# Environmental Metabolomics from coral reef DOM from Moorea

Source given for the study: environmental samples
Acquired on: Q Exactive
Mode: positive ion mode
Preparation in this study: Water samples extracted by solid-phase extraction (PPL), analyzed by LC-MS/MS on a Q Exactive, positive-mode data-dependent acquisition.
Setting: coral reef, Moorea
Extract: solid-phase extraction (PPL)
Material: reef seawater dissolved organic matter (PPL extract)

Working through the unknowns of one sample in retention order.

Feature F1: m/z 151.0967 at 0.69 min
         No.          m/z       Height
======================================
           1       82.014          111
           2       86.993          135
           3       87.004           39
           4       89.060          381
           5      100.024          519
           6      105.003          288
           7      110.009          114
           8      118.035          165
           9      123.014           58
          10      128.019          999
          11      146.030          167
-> Ion formula C6H15O4+; adduct and structure open. Some main peaks are unassigned, so the spectrum may be mixed.

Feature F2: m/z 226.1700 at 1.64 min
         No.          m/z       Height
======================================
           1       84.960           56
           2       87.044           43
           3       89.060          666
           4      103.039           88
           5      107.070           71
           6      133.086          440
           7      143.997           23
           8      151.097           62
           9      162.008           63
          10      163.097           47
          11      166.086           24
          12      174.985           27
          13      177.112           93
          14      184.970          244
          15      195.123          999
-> Unknown.

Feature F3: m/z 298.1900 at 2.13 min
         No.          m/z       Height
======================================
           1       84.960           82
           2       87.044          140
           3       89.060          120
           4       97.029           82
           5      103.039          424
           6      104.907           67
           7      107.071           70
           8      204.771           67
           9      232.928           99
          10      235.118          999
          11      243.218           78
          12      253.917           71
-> Small ions: 107.071 C4H11O3+, 97.029 C5H5O2+, 89.060 C4H9O2+, 87.044 C4H7O2+.

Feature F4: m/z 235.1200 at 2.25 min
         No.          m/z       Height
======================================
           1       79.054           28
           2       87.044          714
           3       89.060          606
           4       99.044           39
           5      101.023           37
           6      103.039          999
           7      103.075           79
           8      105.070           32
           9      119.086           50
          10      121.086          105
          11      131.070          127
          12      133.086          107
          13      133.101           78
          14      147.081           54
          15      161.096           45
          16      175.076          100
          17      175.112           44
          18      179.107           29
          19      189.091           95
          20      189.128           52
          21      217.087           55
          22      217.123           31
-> Likely formula C10H18O6 ([M+H]+, ion C10H19O6+).
Assigned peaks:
87.044: C4H7O2+
89.060: C4H9O2+
103.039: C4H7O3+
103.075: C5H11O2+
119.086: C9H11+
121.086: C5H13O3+
131.070: C6H11O3+

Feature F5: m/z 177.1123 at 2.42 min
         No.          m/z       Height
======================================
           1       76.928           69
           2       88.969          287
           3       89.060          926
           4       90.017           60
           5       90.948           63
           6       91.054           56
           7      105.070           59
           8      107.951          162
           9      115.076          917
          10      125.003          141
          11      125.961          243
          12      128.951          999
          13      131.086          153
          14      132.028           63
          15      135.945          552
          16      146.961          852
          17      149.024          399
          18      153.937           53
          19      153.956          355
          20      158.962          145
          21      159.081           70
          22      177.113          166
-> Ion formula C8H17O4+; adduct and structure open. Some main peaks are unassigned, so the spectrum may be mixed.

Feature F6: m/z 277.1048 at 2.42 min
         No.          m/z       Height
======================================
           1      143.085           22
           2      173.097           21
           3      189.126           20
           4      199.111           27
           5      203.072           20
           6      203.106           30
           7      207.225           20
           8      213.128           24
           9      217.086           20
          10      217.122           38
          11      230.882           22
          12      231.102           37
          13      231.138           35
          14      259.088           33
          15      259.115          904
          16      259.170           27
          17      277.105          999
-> Ion formula probably C10H22KO6+. This ion alone may not settle the call.

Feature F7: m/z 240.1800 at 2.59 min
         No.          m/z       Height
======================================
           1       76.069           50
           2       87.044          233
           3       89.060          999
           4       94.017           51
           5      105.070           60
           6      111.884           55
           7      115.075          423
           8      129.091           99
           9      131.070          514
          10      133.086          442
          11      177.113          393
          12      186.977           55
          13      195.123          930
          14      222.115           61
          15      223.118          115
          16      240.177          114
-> Precursor loses C2H7N to 195.123.

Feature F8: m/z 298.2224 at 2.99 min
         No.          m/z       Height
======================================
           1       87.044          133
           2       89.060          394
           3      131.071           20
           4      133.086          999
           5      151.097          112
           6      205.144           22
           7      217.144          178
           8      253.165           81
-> Ion formula probably C13H32NO6+.
Assigned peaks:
87.044: C4H7O2+
89.060: C4H9O2+
151.097: C6H15O4+
217.144: C11H21O4+ loss of C2H11NO2
253.165: C11H25O6+ loss of C2H7N

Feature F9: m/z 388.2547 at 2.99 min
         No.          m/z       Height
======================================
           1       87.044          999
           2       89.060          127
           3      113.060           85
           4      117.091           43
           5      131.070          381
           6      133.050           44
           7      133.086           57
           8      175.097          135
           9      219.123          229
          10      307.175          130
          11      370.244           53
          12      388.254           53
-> [M+NH4]+ of C16H34O9; a weak lead is Octaethylene glycol, OCCOCCOCCOCCOCCOCCOCCOCCO or something close to it.
Structure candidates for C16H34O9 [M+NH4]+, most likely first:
Octaethylene glycol, OCCOCCOCCOCCOCCOCCOCCOCCO 0.33
something else 0.67
Assigned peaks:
87.044: C4H7O2+
89.060: C4H9O2+
113.060: C6H9O2+
117.091: C6H13O2+
131.070: C6H11O3+
133.050: C5H9O4+
175.097: C8H15O4+
307.175: C14H27O7+ loss of C2H11NO2
370.244: C16H36NO8+ loss of H2O
388.254: C16H38NO9+ precursor

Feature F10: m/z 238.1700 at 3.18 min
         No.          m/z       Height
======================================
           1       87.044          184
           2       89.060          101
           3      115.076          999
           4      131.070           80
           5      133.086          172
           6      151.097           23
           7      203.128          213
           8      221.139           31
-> No annotation.

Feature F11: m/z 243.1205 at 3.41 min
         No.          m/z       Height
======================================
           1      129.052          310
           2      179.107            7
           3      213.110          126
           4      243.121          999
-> Likely formula C10H20O5 ([M+Na]+, ion C10H20NaO5+).
Assigned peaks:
129.052: C4H10NaO3+
213.110: C9H18NaO4+ loss of CH2O
243.121: C10H20NaO5+ precursor

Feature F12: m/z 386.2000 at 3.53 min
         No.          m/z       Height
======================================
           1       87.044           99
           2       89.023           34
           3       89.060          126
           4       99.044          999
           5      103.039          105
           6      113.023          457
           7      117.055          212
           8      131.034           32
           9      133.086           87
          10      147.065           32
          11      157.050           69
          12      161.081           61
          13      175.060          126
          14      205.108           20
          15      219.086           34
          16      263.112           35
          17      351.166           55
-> Formula candidates: C19H32NO5S+ 0.74. Under C19H32NO5S+: main product ions: 175.060 C7H11O5+, 161.081 C7H13O4+, 157.050 C7H9O4+, 117.055 C5H9O3+, 113.023 C5H5O3+, 103.039 C4H7O3+, 99.044 C5H7O2+, 87.044 C4H7O2+.

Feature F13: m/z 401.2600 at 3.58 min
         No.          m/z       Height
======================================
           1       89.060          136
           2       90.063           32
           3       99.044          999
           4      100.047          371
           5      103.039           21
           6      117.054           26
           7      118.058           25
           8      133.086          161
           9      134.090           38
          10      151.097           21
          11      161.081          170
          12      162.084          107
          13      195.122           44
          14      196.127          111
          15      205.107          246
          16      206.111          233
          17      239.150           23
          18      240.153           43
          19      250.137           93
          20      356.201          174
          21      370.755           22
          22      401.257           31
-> Small ions: 161.081 C7H13O4+, 99.044 C5H7O2+, 89.060 C4H9O2+.

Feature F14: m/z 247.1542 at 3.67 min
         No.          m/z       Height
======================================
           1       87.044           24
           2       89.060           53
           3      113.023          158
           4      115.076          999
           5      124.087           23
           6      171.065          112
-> Likely formula C12H22O5 ([M+H]+, ion C12H23O5+).
Assigned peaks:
89.060: C4H9O2+
113.023: C5H5O3+
115.076: C6H11O2+

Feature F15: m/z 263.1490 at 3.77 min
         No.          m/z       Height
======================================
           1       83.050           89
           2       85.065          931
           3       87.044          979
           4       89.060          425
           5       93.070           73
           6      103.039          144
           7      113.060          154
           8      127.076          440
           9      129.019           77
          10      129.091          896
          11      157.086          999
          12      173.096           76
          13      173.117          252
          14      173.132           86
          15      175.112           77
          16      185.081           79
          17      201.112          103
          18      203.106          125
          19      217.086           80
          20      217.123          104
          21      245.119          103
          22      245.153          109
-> Likely formula C12H22O6 ([M+H]+, ion C12H23O6+).
Assigned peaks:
83.050: C5H7O+
85.065: C5H9O+
87.044: C4H7O2+
89.060: C4H9O2+
93.070: C7H9+
103.039: C4H7O3+
113.060: C6H9O2+
127.076: C7H11O2+
129.019: C5H5O4+
129.091: C7H13O2+
157.086: C8H13O3+
173.096: C12H13O+ loss of H10O5
173.117: C9H17O3+ loss of C3H6O3
185.081: C9H13O4+ loss of C3H10O2
201.112: C10H17O4+ loss of C2H6O2

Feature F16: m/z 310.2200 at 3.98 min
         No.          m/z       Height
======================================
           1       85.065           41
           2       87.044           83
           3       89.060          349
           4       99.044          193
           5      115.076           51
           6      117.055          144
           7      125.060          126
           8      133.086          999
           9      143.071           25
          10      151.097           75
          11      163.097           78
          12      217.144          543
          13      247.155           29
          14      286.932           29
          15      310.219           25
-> Small ions: 99.044 C5H7O2+, 89.060 C4H9O2+, 87.044 C4H7O2+. Possible markers: 89.060 (polyethylene glycol unit).

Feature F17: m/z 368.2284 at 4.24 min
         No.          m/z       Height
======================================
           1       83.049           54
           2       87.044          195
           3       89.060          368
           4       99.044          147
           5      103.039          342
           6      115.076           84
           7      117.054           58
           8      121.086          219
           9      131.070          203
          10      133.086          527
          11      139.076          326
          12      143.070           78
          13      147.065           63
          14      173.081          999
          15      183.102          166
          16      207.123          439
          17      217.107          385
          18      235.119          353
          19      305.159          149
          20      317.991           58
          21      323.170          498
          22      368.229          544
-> Ion formula probably C16H34NO8+.
Assigned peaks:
83.049: C5H7O+
87.044: C4H7O2+
89.060: C4H9O2+
99.044: C5H7O2+
103.039: C4H7O3+
115.076: C6H11O2+
117.054: C5H9O3+
121.086: C5H13O3+
131.070: C6H11O3+
139.076: C8H11O2+
143.070: C7H11O3+
147.065: C6H11O4+
173.081: C8H13O4+
183.102: C10H15O3+
207.123: C9H19O5+
235.119: C10H19O6+
323.170: C14H27O8+ loss of C2H7N
368.229: C16H34NO8+ precursor

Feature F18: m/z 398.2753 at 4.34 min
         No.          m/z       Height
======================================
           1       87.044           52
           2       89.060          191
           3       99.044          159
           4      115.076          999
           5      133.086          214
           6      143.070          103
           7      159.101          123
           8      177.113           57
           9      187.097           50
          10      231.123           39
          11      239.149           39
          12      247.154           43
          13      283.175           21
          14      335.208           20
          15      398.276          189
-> Ion formula probably C18H40NO8+.
Assigned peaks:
87.044: C4H7O2+
89.060: C4H9O2+
99.044: C5H7O2+
115.076: C6H11O2+
143.070: C7H11O3+
159.101: C8H15O3+
187.097: C9H15O4+
398.276: C18H40NO8+ precursor

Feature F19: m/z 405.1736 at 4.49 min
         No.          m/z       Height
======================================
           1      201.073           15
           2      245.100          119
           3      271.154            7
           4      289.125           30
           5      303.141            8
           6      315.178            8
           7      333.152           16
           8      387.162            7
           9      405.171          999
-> [M+Na]+ of C16H30O10; best candidate, uncertain: O=C(O)CCOCCOCCOCCOCCOCCOCCC(=O)O.
Structure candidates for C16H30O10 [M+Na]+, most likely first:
O=C(O)CCOCCOCCOCCOCCOCCOCCC(=O)O 0.69
something else 0.31
Assigned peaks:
201.073: C7H14NaO5+
245.100: C9H18NaO6+
271.154: C14H23O5+
289.125: C11H22NaO7+
303.141: C12H24NaO7+
315.178: C14H28NaO6+ loss of C2H2O4
333.152: C13H26NaO8+ loss of C3H4O2
387.162: C16H28NaO9+ loss of H2O
405.171: C16H30NaO10+ precursor

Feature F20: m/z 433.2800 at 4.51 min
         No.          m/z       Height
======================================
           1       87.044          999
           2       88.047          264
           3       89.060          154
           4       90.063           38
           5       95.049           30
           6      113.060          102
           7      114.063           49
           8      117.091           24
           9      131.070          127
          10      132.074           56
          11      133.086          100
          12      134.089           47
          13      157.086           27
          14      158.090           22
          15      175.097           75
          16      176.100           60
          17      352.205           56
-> Small ions: 131.070 C6H11O3+, 113.060 C6H9O2+, 89.060 C4H9O2+, 87.044 C4H7O2+. Possible markers: 89.060 (polyethylene glycol unit). Formula candidates: C22H41O8+ 0.22.

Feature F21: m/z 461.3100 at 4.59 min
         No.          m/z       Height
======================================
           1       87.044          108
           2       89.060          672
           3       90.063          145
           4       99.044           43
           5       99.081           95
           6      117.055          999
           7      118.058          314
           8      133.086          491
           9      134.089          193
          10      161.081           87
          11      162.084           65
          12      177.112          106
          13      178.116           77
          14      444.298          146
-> Small ions: 161.081 C7H13O4+, 117.055 C5H9O3+, 99.081 C6H11O+, 89.060 C4H9O2+, 87.044 C4H7O2+. Possible markers: 89.060 (polyethylene glycol unit).

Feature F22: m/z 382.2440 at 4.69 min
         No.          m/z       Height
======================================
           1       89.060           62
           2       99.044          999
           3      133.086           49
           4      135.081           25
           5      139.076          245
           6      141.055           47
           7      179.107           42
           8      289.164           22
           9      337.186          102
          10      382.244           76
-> Ion formula probably C17H36NO8+. This ion alone may not settle the call.
Assigned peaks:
89.060: C4H9O2+
99.044: C5H7O2+
139.076: C8H11O2+
141.055: C7H9O3+
179.107: C11H15O2+
337.186: C15H29O8+ loss of C2H7N
382.244: C17H36NO8+ precursor
